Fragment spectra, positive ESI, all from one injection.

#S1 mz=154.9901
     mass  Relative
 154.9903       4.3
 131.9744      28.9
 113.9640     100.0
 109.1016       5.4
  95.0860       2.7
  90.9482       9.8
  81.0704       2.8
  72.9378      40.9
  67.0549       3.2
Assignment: Reads as inorganic or metal-containing ion. Confidence 0.80. Eluted at 8.6 min.

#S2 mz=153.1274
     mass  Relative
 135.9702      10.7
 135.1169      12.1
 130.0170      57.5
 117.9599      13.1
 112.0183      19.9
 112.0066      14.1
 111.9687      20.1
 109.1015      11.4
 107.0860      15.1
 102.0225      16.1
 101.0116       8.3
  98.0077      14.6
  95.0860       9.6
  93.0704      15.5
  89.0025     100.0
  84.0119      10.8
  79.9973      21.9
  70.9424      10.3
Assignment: C10H17O+; most likely C10H16O as [M+H]+. No structure assigned. Eluted at 8.6 min.

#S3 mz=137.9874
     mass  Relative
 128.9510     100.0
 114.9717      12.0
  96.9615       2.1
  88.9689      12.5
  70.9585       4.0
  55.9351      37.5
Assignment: Reads as inorganic or metal-containing ion. Confidence 0.80. Eluted at 8.6 min.

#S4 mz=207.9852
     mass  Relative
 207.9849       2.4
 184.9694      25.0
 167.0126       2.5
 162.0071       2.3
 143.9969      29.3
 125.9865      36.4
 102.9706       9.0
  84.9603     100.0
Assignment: Reads as inorganic or metal-containing ion. Confidence 0.80. Eluted at 8.6 min.

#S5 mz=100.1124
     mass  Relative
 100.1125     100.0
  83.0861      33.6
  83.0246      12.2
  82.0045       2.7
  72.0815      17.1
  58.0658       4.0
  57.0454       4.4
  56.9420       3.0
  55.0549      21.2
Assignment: C6H14N+; most likely C6H13N as [M+H]+. No structure assigned. Likely class: Organonitrogen compounds. Confidence 0.86. Eluted at 8.6 min.
Annotated peaks: 55.0549 C4H7+ | 58.0658 C3H8N+ | 72.0815 C4H10N+ | 83.0861 C6H11+ | 100.1125 C6H14N+ precursor
Candidates for C6H13N [M+H]+, with the chance of each: 0.39 Cyclohexylamine, NC1CCCCC1 | 0.61 something else

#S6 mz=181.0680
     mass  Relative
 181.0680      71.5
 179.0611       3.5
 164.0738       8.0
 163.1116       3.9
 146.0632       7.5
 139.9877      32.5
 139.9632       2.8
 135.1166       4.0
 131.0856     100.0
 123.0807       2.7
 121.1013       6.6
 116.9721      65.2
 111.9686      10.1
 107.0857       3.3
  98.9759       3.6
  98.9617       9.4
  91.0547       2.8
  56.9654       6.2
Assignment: By mass alone: 131.0856 C10H11+, 121.1013 C9H13+. Eluted at 8.6 min.

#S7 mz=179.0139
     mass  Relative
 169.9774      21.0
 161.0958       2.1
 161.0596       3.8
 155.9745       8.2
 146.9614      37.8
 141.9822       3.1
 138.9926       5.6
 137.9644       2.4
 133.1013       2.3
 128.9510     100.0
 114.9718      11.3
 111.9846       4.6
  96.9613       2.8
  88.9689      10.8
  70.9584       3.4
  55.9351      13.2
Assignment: Reads as inorganic or metal-containing ion. Confidence 0.80. Eluted at 8.6 min.

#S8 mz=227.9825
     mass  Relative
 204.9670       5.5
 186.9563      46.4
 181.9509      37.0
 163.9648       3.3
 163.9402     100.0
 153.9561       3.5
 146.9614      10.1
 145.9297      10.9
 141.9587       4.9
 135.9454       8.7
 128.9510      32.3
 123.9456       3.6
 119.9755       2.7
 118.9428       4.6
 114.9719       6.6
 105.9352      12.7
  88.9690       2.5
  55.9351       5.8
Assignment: Reads as inorganic or metal-containing ion. Confidence 0.80. Eluted at 8.7 min.

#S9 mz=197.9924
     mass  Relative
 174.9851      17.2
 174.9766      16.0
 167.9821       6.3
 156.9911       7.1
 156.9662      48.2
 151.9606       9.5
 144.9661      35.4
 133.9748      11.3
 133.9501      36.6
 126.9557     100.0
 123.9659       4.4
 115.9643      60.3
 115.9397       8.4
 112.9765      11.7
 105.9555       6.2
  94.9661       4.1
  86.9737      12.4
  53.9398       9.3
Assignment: Reads as inorganic or metal-containing ion. Confidence 0.80. Eluted at 8.7 min.

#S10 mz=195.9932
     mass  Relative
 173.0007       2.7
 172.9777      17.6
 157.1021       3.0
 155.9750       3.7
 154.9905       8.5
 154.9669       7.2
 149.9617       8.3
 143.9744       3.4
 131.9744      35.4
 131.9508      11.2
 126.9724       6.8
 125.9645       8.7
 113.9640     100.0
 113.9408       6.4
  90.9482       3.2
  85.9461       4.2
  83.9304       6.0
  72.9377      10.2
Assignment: Reads as inorganic or metal-containing ion. Confidence 0.80. Eluted at 8.7 min.

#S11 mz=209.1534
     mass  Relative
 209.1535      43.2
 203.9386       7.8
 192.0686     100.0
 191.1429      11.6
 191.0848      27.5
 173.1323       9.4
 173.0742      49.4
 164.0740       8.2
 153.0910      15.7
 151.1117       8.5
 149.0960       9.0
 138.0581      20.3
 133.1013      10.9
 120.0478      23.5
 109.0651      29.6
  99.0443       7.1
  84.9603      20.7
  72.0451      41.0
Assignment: C13H21O2+; most likely C13H20O2 as [M+H]+. No structure assigned. Some main peaks are unassigned, so the spectrum may be mixed. Eluted at 8.7 min.

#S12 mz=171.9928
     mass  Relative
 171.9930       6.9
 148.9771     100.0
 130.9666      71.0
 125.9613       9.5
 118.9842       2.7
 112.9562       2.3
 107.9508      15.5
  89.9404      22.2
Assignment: Reads as inorganic or metal-containing ion. Confidence 0.80. Eluted at 8.7 min.

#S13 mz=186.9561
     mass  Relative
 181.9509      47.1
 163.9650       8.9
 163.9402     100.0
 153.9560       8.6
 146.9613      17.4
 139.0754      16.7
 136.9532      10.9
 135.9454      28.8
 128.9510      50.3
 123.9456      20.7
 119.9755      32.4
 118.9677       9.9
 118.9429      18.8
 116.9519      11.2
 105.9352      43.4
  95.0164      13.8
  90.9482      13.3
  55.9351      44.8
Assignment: Reads as inorganic or metal-containing ion. Confidence 0.80. Eluted at 8.7 min.

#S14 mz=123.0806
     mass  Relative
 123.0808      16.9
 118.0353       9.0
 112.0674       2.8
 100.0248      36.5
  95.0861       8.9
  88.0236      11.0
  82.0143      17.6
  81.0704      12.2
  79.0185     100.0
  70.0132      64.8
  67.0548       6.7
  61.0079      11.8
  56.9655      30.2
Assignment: C8H11O+; most likely C8H10O as [M+H]+. No structure assigned. Some main peaks are unassigned, so the spectrum may be mixed. Eluted at 8.7 min.

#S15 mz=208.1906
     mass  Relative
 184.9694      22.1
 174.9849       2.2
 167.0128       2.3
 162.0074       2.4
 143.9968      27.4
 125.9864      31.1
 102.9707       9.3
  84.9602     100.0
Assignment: Reads as inorganic or metal-containing ion. A better scan would help confirm this. Confidence 0.78. Eluted at 8.7 min.

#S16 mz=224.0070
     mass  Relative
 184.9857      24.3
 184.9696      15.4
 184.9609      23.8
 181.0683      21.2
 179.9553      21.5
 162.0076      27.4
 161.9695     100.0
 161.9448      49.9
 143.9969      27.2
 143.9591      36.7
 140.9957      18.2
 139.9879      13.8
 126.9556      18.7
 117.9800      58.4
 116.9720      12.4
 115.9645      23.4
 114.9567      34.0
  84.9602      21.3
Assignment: Reads as inorganic or metal-containing ion. Confidence 0.80. Eluted at 8.7 min.

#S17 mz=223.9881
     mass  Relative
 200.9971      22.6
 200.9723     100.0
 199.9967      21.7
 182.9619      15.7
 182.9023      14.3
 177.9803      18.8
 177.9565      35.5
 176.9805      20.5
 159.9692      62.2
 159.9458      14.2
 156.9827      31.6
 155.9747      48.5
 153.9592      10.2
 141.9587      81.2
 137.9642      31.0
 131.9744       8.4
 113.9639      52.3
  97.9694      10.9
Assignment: Reads as inorganic or metal-containing ion. Confidence 0.80. Eluted at 8.7 min.

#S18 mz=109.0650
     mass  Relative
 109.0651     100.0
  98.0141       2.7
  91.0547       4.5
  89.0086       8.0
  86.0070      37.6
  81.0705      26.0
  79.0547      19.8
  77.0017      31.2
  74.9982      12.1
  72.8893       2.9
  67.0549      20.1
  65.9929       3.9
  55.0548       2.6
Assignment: C7H9O+; most likely C7H8O as [M+H]+. No structure assigned. Eluted at 8.8 min.

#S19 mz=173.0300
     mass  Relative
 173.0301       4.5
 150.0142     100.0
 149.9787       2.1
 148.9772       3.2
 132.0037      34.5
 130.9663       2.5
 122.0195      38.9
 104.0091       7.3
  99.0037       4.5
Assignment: Reads as inorganic or metal-containing ion. A better scan would help confirm this. Confidence 0.78. Eluted at 8.8 min.

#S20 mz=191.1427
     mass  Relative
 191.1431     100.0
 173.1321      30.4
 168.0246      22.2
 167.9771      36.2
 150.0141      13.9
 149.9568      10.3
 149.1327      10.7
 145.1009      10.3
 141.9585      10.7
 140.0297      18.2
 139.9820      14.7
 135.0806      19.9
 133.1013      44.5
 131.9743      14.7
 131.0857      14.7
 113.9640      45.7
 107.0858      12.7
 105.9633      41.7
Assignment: The ion is C13H19O+. Another ion of the same compound would help confirm this. Eluted at 8.8 min.

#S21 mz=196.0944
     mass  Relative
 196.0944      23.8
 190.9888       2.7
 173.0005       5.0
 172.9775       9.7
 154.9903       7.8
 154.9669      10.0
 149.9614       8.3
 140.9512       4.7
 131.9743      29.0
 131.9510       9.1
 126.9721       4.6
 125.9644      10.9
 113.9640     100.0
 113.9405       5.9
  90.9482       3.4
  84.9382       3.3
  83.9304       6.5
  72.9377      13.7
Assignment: The ion is C8H15NNaO3+. Another ion of the same compound would help confirm this. Some main peaks are unassigned, so the spectrum may be mixed. Eluted at 8.8 min.

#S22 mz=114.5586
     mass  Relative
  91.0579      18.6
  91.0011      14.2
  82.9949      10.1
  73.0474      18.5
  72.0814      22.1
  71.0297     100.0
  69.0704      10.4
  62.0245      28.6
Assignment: No annotation. Eluted at 8.8 min.

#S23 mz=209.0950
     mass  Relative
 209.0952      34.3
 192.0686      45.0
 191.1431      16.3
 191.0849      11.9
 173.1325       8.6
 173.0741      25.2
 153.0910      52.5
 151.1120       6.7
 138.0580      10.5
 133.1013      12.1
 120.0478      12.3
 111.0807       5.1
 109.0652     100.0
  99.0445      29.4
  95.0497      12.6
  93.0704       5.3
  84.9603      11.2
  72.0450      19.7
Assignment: Best ion formula, uncertain: C15H13O+. The call may need more than this one scan. Eluted at 8.8 min.

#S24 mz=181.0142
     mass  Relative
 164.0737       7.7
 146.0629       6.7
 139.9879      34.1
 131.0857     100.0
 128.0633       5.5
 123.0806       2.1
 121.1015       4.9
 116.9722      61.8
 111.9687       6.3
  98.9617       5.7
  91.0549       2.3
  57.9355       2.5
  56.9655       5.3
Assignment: Reads as inorganic or metal-containing ion. A better scan would help confirm this. Confidence 0.78. Eluted at 8.8 min.

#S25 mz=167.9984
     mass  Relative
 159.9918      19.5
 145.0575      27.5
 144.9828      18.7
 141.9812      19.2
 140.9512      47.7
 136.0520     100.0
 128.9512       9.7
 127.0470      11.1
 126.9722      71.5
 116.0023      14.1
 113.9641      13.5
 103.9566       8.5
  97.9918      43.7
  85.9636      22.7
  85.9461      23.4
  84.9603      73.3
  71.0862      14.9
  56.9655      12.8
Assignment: Reads as inorganic or metal-containing ion. A better scan would help confirm this. Confidence 0.78. Eluted at 8.8 min.

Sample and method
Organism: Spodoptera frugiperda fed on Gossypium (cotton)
Acquired on: Q Exactive
Preparation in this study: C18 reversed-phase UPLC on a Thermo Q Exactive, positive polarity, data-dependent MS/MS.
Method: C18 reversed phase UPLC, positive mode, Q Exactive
Material: larval faeces
Study: Massive Cotton pos gutcontent faeces
Accession: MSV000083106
